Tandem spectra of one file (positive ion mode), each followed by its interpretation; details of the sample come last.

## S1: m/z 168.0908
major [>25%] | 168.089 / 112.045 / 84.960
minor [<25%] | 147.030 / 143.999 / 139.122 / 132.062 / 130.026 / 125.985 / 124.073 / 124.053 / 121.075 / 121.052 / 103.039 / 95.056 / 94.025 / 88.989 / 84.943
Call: Formula: undetermined. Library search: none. Eluted at 1.7 min.

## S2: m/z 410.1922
major [>25%] | 213.122 [C10H17N2O3+ (C9H11NO4 lost)] / 201.123 [C9H17N2O3+] / 86.096 [C5H12N+]
minor [<25%] | 324.201 / 281.097 / 263.139 [C14H19N2O3+ (C5H9NO4 lost)] / 229.116 / 214.126 / 202.125 / 195.111 / 182.080 [C9H12NO3+] / 165.050 [C4H9N2O5+] / 156.101 [C8H14NO2+] / 141.103 [C7H13N2O+] / 136.077 [C8H10NO+] / 120.081 / 116.071 [C5H10NO2+] / 110.069
Call: Tentatively Asp-Ile-Tyr, CCC(C)C(NC(=O)C(N)CC(=O)O)C(=O)NC(Cc1ccc(O)cc1)C(=O)O or a related isomer (C19H27N3O7, [M+H]+). Eluted at 2.1 min.
Possible structures for C19H27N3O7 [M+H]+ (probability): Asp-Ile-Tyr, CCC(C)C(NC(=O)C(N)CC(=O)O)C(=O)NC(Cc1ccc(O)cc1)C(=O)O: 0.31 | Asp-Leu-Tyr, CC(C)CC(NC(=O)C(N)CC(=O)O)C(=O)NC(Cc1ccc(O)cc1)C(=O)O: 0.08 | none of these: 0.61

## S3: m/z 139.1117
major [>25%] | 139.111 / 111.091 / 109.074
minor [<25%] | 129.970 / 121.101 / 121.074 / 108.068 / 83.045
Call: Ion C9H15O+, likely [M+H]+ of C9H14O; structure open. Eluted at 3.0 min.

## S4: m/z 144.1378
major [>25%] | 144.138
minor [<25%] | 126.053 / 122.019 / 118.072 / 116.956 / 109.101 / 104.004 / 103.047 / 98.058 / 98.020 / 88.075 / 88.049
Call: Ion C8H18NO+, likely [M+H]+ of C8H17NO; structure open. Eluted at 3.1 min.

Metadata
Source given for the study: Homo sapiens
MS platform: maXis
Preparation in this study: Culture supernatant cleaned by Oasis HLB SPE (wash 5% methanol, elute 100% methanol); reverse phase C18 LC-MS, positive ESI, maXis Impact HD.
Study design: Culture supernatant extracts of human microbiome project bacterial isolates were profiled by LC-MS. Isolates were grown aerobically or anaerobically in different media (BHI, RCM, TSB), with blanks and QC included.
Run details: extract: SPE, 100% methanol elution; strain: Streptococcus sp. AC15; medium: tryptic soy broth; setting: aerobic; method: C18 reverse phase, positive ESI, maXis Impact HD; material: culture supernatant
Title: HMP cultures full set
Keywords: bacteria, cultures, gut
Accession: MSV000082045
